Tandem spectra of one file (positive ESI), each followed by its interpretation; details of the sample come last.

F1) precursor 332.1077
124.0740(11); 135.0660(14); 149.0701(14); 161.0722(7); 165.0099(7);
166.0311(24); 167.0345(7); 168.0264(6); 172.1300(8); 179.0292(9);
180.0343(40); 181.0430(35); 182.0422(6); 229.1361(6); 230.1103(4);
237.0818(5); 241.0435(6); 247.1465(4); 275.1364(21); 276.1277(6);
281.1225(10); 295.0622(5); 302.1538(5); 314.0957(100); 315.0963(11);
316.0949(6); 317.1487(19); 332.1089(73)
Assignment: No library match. No formula scored well. Precursor loses H2O to 314.0957. Fragments with one fitting formula: 135.0660 C6H7N4+. RT 153 s.

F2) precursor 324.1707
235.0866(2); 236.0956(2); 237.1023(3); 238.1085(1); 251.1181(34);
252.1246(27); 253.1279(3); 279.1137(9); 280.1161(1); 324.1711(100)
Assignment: Main product ions: 237.1023 C15H13N2O+, 235.0866 C15H11N2O+. Composition C19H22N3O2+; not identified further. RT 202 s.

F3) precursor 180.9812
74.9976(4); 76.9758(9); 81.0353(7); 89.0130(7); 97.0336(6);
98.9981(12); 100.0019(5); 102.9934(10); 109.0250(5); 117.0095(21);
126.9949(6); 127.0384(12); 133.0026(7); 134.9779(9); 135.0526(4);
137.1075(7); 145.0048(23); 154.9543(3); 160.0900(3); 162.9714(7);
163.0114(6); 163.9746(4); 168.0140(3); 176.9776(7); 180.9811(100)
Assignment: Composition C6H7Cl2O2+; not identified further. A better scan would help confirm this. RT 145 s.

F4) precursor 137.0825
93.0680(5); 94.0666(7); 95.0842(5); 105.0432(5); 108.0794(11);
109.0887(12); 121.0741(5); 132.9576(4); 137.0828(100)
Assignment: Ion formula probably C6H9N4+. Possibly formed in the source. RT 133 s.

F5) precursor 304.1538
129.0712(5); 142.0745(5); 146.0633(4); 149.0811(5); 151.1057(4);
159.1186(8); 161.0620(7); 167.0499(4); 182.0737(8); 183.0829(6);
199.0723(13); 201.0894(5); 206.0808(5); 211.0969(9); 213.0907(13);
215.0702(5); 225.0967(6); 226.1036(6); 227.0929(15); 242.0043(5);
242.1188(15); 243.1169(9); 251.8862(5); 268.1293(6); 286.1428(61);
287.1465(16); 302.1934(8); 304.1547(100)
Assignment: Ion formula probably C17H22NO4+. RT 96 s.

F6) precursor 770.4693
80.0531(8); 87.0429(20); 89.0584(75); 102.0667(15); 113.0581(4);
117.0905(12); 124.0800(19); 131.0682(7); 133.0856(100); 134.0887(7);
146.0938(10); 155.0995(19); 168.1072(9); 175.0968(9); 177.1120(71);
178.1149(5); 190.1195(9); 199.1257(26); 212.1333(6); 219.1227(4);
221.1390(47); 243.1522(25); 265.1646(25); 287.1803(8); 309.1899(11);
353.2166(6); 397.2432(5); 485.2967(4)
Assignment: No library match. No formula scored well. Fragments with one fitting formula: 117.0905 C6H13O2+. RT 246 s.

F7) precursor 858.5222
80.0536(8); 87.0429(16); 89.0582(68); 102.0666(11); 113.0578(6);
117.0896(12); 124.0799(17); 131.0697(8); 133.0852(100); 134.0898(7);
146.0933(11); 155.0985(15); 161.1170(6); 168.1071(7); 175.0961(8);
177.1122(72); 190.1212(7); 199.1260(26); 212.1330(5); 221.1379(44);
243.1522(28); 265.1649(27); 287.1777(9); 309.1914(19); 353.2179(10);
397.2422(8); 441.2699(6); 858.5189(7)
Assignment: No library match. No formula scored well. Fragments with one fitting formula: 161.1170 C8H17O3+, 131.0697 C6H11O3+. RT 251 s.

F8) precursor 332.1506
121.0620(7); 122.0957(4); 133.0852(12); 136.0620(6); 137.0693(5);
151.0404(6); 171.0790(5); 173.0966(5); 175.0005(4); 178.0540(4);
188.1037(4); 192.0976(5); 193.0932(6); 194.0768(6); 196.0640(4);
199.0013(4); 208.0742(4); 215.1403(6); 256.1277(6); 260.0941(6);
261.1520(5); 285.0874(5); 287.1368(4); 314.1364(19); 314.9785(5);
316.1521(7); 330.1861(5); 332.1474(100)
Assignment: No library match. No formula scored well. Fragments with one fitting formula: 122.0957 C8H12N+. RT 122 s.

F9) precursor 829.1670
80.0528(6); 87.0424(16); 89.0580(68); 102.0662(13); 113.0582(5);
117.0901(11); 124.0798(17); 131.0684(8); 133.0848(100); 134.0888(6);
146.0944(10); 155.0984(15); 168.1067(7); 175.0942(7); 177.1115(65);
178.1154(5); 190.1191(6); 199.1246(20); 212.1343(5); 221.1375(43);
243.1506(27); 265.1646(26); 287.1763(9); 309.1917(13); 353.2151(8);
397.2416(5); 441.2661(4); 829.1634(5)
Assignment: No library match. No formula scored well. Fragments with one fitting formula: 117.0901 C6H13O2+, 102.0662 C3H8N3O+. RT 249 s.

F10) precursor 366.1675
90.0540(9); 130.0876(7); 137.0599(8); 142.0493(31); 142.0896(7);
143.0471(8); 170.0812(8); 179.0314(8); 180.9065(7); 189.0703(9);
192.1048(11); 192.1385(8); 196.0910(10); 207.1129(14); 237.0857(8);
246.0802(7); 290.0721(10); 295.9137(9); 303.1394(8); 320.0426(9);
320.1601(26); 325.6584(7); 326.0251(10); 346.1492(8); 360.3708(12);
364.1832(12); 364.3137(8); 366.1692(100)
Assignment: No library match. No formula scored well. Precursor loses CH2O2 to 320.1601. Fragments with one fitting formula: 142.0493 C6H8NO3+. RT 115 s.

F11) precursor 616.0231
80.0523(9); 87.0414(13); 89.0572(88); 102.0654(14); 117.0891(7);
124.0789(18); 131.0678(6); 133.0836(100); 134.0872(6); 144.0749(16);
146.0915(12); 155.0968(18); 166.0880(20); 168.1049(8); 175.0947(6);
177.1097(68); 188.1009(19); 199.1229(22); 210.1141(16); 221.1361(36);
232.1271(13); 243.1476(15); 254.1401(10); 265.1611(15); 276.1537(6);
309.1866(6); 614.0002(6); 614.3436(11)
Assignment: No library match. No formula scored well. Fragments with one fitting formula: 146.0915 C5H12N3O2+, 102.0654 C3H8N3O+. RT 236 s.

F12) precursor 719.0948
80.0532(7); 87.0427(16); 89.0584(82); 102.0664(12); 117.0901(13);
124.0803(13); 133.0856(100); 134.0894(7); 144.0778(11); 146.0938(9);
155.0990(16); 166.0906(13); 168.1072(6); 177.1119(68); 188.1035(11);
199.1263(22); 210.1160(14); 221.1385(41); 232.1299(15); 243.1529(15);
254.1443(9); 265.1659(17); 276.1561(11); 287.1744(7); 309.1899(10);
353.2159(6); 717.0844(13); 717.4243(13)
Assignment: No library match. No formula scored well. Fragments with one fitting formula: 117.0901 C6H13O2+. RT 243 s.

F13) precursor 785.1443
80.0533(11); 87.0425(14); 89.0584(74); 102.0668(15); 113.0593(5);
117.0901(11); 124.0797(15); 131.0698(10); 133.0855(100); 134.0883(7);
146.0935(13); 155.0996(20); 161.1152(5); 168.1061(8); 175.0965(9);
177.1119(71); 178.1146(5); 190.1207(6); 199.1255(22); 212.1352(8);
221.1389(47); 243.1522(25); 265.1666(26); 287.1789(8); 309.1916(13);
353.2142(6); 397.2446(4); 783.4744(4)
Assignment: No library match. No formula scored well. Fragments with one fitting formula: 131.0698 C6H11O3+. RT 247 s.

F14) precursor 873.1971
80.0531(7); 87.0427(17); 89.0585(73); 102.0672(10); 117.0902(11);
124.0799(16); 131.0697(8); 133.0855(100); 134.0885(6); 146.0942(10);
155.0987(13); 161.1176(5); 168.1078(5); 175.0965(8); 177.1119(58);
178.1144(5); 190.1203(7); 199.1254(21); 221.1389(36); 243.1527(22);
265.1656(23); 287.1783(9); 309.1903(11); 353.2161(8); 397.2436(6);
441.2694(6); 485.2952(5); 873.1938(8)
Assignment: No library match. No formula scored well. Fragments with one fitting formula: 131.0697 C6H11O3+, 117.0902 C6H13O2+. RT 251 s.

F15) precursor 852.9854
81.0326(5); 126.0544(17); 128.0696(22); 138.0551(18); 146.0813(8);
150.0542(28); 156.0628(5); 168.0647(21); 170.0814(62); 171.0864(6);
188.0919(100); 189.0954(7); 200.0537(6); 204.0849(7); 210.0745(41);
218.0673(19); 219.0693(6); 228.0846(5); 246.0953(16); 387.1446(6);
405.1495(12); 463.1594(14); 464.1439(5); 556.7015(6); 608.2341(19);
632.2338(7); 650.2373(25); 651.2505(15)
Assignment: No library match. No formula scored well. Fragments with one fitting formula: 168.0647 C8H10NO3+, 126.0544 C6H8NO2+. RT 160 s.

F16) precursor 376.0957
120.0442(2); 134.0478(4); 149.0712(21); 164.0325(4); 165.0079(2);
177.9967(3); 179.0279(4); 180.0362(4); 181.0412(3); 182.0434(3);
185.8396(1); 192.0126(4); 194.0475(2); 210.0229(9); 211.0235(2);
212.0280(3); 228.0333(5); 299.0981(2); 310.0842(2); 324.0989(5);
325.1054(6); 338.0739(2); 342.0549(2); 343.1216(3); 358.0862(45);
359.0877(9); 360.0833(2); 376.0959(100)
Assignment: Assigned ions: 182.0434 C8H8NO4+, 149.0712 C8H9N2O+. Ion formula probably C17H18N3O5S+. RT 153 s.

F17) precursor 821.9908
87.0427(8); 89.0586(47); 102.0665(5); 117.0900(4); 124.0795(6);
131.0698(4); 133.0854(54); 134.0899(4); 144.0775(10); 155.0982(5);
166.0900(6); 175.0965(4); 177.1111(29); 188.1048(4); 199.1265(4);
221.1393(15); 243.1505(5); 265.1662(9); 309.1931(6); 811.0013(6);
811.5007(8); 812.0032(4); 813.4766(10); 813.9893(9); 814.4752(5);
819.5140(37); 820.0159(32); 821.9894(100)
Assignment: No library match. No formula scored well. Fragments with one fitting formula: 131.0698 C6H11O3+. RT 230 s.

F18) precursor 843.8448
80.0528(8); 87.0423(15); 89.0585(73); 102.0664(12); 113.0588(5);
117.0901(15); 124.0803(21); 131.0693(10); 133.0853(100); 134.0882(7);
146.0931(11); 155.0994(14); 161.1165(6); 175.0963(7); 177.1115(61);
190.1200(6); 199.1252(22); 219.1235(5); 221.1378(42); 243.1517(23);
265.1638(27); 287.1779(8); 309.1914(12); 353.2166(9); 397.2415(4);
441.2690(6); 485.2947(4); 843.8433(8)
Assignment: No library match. No formula scored well. Fragments with one fitting formula: 161.1165 C8H17O3+, 131.0693 C6H11O3+, 117.0901 C6H13O2+. RT 250 s.

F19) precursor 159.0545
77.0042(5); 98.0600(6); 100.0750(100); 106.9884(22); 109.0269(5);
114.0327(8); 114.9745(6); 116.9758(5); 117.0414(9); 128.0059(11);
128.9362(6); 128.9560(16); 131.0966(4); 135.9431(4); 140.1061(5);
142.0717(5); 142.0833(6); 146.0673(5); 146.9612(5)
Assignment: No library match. No formula scored well. Fragments with one fitting formula: 98.0600 C5H8NO+. RT 48 s.

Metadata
Species: Homo sapiens
MS platform: maXis
Study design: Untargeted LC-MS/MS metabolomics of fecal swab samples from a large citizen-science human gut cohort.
Material: feces
Extract: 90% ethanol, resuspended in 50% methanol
Clinical group: unhealthy (not otherwise specified)
Title: AmericanGut3K dataset
